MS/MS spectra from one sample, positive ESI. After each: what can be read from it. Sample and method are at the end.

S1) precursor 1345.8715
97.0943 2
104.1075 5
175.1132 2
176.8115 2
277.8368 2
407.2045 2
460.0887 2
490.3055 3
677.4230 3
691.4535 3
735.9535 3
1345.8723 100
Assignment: The ion is C73H126NaO20+. This scan alone may not settle the call. Retention 1303 s.

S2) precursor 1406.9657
105.0702 23 C8H9+
107.0858 29 C8H11+
121.1012 21 C9H13+
123.0807 42 C8H11O+
125.0961 29 C8H13O+
135.1168 24 C10H15+
145.1011 29 C11H13+
147.1169 26 C11H15+
149.1320 21
155.1065 35 C9H15O2+
159.1167 20 C12H15+
183.1385 25 C11H19O2+
223.1690 100
263.2007 58 C17H27O2+
Assignment: Ion formula probably C78H136NO20+. Estimated probability 0.51. Retention 1297 s.

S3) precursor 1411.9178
107.0860 1 C8H11+
123.0809 3 C8H11O+
145.1016 3 C11H13+
155.1073 2 C9H15O2+
183.1385 2 C11H19O2+
223.1692 9 C14H23O2+
263.2018 5 C17H27O2+
495.3342 3 C28H47O7+
717.4543 11
718.4647 3
1127.7017 4
1128.6873 2
1129.6995 2
1411.9225 100 precursor
Assignment: Ion formula probably C78H132NaO20+. This ion alone may not settle the call. Estimated probability 0.81. Retention 1298 s.

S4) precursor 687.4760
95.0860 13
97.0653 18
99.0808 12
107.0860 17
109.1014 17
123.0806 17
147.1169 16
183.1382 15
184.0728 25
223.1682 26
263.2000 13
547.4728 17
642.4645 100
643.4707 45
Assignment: Fragments with one fitting formula: 147.1169 C11H15+, 109.1014 C8H13+, 107.0860 C8H11+, 99.0808 C6H11O+, 97.0653 C6H9O+, 95.0860 C7H11+. Retention 1292 s.

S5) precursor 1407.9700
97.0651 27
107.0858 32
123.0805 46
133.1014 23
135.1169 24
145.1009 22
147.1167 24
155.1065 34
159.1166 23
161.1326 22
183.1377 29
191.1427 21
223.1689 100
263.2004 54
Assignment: Ion formula probably C78H136NO20+. The selected precursor is its M+1 isotope peak. Estimated probability 0.81. Retention 1294 s.

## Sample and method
Sample origin: Theonella swinhoei
Acquired on: Q Exactive
Preparation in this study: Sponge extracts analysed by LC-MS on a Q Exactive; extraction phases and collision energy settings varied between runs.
Material: sponge tissue
Data set: Theonella swinhoei (white chemotype)
